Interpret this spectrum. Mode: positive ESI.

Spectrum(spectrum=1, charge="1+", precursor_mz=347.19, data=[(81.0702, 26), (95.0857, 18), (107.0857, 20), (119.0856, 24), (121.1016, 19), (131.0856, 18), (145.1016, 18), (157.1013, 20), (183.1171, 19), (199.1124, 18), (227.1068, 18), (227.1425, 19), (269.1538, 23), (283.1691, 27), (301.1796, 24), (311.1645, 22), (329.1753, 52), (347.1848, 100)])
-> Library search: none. No confident formula. Small ions: 157.1013 C12H13+, 145.1016 C11H13+, 131.0856 C10H11+, 121.1016 C9H13+, 119.0856 C9H11+, 107.0857 C8H11+, 95.0857 C7H11+, 81.0702 C6H9+. Observed at 7.9 min.

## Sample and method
Source given for the study: environmental samples
Acquired on: Q Exactive
Preparation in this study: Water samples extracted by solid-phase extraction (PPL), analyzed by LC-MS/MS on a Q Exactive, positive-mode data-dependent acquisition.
Extract: solid-phase extraction (PPL)
Material: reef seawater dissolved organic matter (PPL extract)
Setting: coral reef, Moorea
Project: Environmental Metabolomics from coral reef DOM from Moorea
